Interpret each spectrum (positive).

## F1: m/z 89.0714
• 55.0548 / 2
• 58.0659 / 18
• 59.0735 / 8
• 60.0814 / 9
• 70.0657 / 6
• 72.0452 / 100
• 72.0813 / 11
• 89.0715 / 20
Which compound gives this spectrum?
Likely formula C3H8N2O ([M+H]+, ion C3H9N2O+).
Chance of each structure for C3H8N2O [M+H]+: 1,1-Dimethylurea, CN(C)C(N)=O (7%); alaninamide, CC(N)C(N)=O (4%); beta-alaninamide, NCCC(N)=O (3%); none of these (86%)
Peak formulas, by exact mass: m/z 72.0452 C3H6NO+ (loss of NH3); m/z 89.0715 precursor

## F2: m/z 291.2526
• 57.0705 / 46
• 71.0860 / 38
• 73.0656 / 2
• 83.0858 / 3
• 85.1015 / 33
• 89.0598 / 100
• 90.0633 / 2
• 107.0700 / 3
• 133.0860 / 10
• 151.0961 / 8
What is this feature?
Tentatively 2-[2-(2-decoxyethoxy)ethoxy]ethanol, CCCCCCCCCCOCCOCCOCCO or a related isomer (C16H34O4, [M+H]+). Likely class: Organooxygen compounds.
Chance of each structure for C16H34O4 [M+H]+: 2-[2-(2-decoxyethoxy)ethoxy]ethanol, CCCCCCCCCCOCCOCCOCCO (54%); 2-[2-(2-decan-2-yloxyethoxy)ethoxy]ethanol, CCCCCCCCC(C)OCCOCCOCCO (4%); none of these (42%)
Peak formulas, by exact mass: m/z 57.0705 C4H9+; m/z 71.0860 C5H11+; m/z 85.1015 C6H13+; m/z 151.0961 C6H15O4+

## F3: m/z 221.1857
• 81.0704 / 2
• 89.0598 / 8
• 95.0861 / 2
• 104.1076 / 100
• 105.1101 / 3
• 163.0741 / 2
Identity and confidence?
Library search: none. Ranked ion formulas (unconfirmed): C10H25N2O3+, score 0.87. Assuming C10H25N2O3+: peaks explained: 104.1076 C5H14NO+, 89.0598 C4H9O2+.

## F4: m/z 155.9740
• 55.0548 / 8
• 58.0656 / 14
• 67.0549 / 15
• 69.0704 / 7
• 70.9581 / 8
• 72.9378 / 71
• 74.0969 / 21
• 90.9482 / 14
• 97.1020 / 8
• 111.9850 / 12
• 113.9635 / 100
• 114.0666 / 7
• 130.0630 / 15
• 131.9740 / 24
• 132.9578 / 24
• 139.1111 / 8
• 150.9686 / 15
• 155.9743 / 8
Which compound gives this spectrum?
Likely iron adduct ion: FeC4H6NO2+.

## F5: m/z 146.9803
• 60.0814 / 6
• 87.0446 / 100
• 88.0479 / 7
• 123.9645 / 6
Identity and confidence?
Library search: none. Formula: undetermined.

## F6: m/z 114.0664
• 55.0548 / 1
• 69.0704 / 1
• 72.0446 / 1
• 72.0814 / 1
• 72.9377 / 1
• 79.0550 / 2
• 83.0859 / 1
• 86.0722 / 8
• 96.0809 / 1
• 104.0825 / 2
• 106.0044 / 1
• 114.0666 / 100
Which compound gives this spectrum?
[M+H]+ of C4H7N3O; best candidate, uncertain: Creatinine, CN1CC(=O)NC1=N. Likely class: Carboxylic acids and derivatives.
Chance of each structure: Creatinine, CN1CC(=O)NC1=N as [M+H]+ (52%); Creatine, CN(CC(=O)O)C(=N)N as [M+H-H2O]+ (7%); none of these (41%)
Peak formulas, by exact mass: m/z 72.0446 C3H6NO+ (loss of CH2N2); m/z 86.0722 C3H8N3+ (loss of CO); m/z 114.0666 precursor

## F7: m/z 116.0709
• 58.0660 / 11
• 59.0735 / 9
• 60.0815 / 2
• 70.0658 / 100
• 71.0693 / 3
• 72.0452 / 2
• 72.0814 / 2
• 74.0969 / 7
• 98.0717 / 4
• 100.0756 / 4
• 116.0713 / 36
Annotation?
Likely Proline, O=C(O)C1CCCN1 (C5H9NO2, [M+H]+). Likely class: Carboxylic acids and derivatives.
Chance of each structure for C5H9NO2 [M+H]+: Proline, O=C(O)C1CCCN1 (78%); 2-(prop-1-enylamino)acetic acid, CC=CNCC(=O)O (3%); none of these (19%)
Peak formulas, by exact mass: m/z 58.0660 C3H8N+ (loss of C2H2O2); m/z 70.0658 C4H8N+ pyrrolinium (proline/pyrrolidine immonium); m/z 116.0713 precursor

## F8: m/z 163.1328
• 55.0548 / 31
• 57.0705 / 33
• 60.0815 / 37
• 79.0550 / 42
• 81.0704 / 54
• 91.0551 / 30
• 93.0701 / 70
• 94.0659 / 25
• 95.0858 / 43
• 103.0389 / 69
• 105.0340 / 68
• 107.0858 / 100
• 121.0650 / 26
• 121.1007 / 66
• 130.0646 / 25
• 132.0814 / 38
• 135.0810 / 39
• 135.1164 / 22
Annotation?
Likely formula C8H18O3 ([M+H]+, ion C8H19O3+).

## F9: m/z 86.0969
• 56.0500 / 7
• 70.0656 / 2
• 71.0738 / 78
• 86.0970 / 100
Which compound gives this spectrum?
Best ion formula, uncertain: C5H12N+.
Chance of each structure: n,n,n-trimethylethenaminium, C=C[N+](C)(C)C as [M]+ (17%); diethyl(methanidylidene)azanium, [CH-]=[N+](CC)CC as [M+H]+ (7%); N-ethenyl-N-methylethanamine, C=CN(C)CC as [M+H]+ (3%); none of these (73%)
Peak formulas, by exact mass: m/z 56.0500 C3H6N+ (loss of C2H6); m/z 86.0970 precursor

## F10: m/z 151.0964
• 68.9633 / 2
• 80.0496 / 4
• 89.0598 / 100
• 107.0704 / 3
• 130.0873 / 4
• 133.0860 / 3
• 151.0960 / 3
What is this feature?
Likely Triethylene glycol, OCCOCCOCCO (C6H14O4, [M+H]+). Likely class: Organooxygen compounds.
Chance of each structure for C6H14O4 [M+H]+: Triethylene glycol, OCCOCCOCCO (80%); none of these (20%)
Peak formulas, by exact mass: m/z 89.0598 C4H9O2+ (*CCOCCO); m/z 151.0960 precursor

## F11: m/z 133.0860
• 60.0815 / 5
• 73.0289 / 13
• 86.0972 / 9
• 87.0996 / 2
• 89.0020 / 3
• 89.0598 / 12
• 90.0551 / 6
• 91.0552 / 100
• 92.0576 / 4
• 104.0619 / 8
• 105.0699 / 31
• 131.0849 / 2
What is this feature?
Best ion formula, uncertain: C6H13O3+. May be an in-source fragment. Some main peaks are unassigned, so the spectrum may be mixed.

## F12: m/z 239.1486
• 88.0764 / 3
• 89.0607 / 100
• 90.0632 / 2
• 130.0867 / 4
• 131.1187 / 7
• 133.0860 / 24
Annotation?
Likely pentaethylene glycol, OCCOCCOCCOCCOCCO (C10H22O6, [M+H]+). Likely class: Organooxygen compounds.
Chance of each structure for C10H22O6 [M+H]+: pentaethylene glycol, OCCOCCOCCOCCOCCO (88%); none of these (12%)
Peak formulas, by exact mass: m/z 89.0607 C4H9O2+ (*CCOCCO); m/z 133.0860 C6H13O3+ (*CCOCCOCCO)

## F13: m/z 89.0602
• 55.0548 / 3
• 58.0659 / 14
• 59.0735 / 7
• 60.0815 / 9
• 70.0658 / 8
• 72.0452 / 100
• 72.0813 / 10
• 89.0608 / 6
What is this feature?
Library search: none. Formula: undetermined.

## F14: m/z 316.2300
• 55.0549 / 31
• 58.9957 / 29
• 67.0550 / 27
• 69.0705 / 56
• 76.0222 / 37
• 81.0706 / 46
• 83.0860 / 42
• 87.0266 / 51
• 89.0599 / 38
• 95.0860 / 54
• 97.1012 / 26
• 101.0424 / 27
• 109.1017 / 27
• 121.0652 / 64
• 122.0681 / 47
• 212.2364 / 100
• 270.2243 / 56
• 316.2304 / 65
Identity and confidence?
Likely formula C17H33NO2S ([M+H]+, ion C17H34NO2S+). Likely class: Carboxylic acids and derivatives.
Chance of each structure for C17H33NO2S [M+H]+: 2-tridecyl-1,3-thiazolidine-4-carboxylic acid, CCCCCCCCCCCCCC1NC(C(=O)O)CS1 (42%); none of these (58%)
Peak formulas, by exact mass: m/z 55.0549 C4H7+; m/z 58.9957 C2H3S+; m/z 67.0550 C5H7+; m/z 69.0705 C5H9+; m/z 76.0222 C2H6NS+; m/z 81.0706 C6H9+; m/z 83.0860 C6H11+; m/z 87.0266 C4H7S+; m/z 95.0860 C7H11+; m/z 97.1012 C7H13+; m/z 101.0424 C5H9S+; m/z 109.1017 C8H13+; m/z 121.0652 C8H9O+; m/z 316.2304 precursor

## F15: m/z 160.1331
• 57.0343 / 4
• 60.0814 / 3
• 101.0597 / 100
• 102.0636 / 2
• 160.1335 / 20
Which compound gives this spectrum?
[M]+ of C8H18NO2; best candidate, uncertain: Propionylcholine, CCC(=O)OCC[N+](C)(C)C.
Chance of each structure for C8H18NO2 [M]+: Propionylcholine, CCC(=O)OCC[N+](C)(C)C (62%); none of these (38%)
Peak formulas, by exact mass: m/z 101.0597 C5H9O2+ (loss of C3H9N); m/z 160.1335 precursor

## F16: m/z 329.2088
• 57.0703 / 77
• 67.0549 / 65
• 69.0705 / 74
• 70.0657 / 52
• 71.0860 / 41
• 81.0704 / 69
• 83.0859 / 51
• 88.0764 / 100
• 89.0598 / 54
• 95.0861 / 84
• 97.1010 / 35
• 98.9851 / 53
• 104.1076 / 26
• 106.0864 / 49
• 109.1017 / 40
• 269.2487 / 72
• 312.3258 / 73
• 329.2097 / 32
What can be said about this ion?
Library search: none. Formula: undetermined. Small ions: 109.1017 C8H13+, 106.0864 C4H12NO2+, 104.1076 C5H14NO+, 97.1010 C7H13+, 95.0861 C7H11+, 89.0598 C4H9O2+, 88.0764 C4H10NO+, 83.0859 C6H11+, 81.0704 C6H9+, 71.0860 C5H11+, 70.0657 C4H8N+, 69.0705 C5H9+, 67.0549 C5H7+, 57.0703 C4H9+.

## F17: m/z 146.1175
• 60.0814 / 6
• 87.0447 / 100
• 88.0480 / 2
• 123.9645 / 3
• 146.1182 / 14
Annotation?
Likely Acetylcholine, CC(=O)OCC[N+](C)(C)C (C7H16NO2, [M]+). Likely class: Organonitrogen compounds.
Chance of each structure for C7H16NO2 [M]+: Acetylcholine, CC(=O)OCC[N+](C)(C)C (71%); Deoxycarnitine, C[N+](C)(C)CCCC(=O)O (5%); none of these (24%)
Peak formulas, by exact mass: m/z 60.0814 C3H10N+ protonated trimethylamine; m/z 87.0447 C4H7O2+ (*CCOC(C)=O); m/z 146.1182 precursor

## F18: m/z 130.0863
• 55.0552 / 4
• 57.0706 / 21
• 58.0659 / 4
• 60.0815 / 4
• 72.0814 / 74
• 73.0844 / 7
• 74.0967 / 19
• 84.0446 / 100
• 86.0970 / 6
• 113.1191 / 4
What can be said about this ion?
Likely formula C6H11NO2 ([M+H]+, ion C6H12NO2+).
Peak formulas, by exact mass: m/z 57.0706 C4H9+ (loss of C2H3NO2); m/z 72.0814 C4H10N+ (loss of C2H2O2); m/z 74.0967 C4H12N+ (loss of C2O2); m/z 84.0446 C4H6NO+ (loss of C2H6O); m/z 86.0970 C5H12N+ (loss of CO2)

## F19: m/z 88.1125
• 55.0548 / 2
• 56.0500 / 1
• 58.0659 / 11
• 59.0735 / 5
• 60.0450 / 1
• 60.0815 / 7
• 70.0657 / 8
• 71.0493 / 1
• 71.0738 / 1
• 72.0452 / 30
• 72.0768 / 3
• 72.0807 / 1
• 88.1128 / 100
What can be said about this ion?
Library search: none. Formula: undetermined. Neutral losses: C2H4 to 60.0815.

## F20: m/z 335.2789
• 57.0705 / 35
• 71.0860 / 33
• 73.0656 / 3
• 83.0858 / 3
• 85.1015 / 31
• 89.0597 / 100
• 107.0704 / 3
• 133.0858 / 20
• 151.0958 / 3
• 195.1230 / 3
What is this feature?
Tentatively 2-[2-[2-(2-decoxyethoxy)ethoxy]ethoxy]ethanol, CCCCCCCCCCOCCOCCOCCOCCO or a related isomer (C18H38O5, [M+H]+). Likely class: Organooxygen compounds.
Chance of each structure for C18H38O5 [M+H]+: 2-[2-[2-(2-decoxyethoxy)ethoxy]ethoxy]ethanol, CCCCCCCCCCOCCOCCOCCOCCO (70%); none of these (30%)
Peak formulas, by exact mass: m/z 57.0705 C4H9+; m/z 71.0860 C5H11+; m/z 85.1015 C6H13+

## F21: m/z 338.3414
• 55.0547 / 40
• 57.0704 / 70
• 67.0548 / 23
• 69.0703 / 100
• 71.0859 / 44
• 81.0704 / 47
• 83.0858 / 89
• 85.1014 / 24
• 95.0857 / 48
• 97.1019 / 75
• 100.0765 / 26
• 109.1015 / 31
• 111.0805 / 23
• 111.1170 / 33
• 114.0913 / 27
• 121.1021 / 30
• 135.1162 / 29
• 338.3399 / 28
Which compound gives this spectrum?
Likely formula C22H43NO ([M+H]+, ion C22H44NO+). Likely class: Fatty Acyls.
Peak formulas, by exact mass: m/z 55.0547 C4H7+; m/z 57.0704 C4H9+; m/z 67.0548 C5H7+; m/z 69.0703 C5H9+; m/z 71.0859 C5H11+; m/z 81.0704 C6H9+; m/z 83.0858 C6H11+; m/z 85.1014 C6H13+; m/z 95.0857 C7H11+; m/z 97.1019 C7H13+; m/z 100.0765 C5H10NO+; m/z 109.1015 C8H13+; m/z 111.0805 C7H11O+; m/z 111.1170 C8H15+; m/z 114.0913 C6H12NO+; m/z 121.1021 C9H13+; m/z 135.1162 C10H15+; m/z 338.3399 precursor

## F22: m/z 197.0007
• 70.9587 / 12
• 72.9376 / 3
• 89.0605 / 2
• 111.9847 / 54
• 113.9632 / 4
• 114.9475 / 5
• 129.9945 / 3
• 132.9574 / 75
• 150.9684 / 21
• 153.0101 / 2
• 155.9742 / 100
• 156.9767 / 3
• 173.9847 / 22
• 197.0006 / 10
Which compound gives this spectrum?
Reads as inorganic or metal-containing ion.

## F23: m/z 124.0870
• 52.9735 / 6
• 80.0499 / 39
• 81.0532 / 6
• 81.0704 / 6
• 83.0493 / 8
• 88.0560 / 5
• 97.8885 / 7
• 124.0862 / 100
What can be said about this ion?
Best ion formula, uncertain: C6H10N3+.
Peak formulas, by exact mass: m/z 80.0499 C5H6N+ (loss of CH4N2); m/z 124.0862 precursor

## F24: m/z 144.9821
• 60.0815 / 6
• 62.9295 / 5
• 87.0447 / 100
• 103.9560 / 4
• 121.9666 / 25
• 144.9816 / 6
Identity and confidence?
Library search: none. Formula: undetermined.

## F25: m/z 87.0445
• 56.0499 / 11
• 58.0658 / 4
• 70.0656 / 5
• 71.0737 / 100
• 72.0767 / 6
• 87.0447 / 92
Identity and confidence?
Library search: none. Formula: undetermined.

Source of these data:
Source given for the study: Rattus norvegicus
Acquired on: Thermo Q Exactive HF-X Orbitrap
Sample metadata: method: positive ion mode, reversed phase HSS T3; chromatography: Reversed phase; ACQUITY UPLC HSS T3 (100 x 2.1mm,1.8um); material: Rat H9C2 cell line
Study: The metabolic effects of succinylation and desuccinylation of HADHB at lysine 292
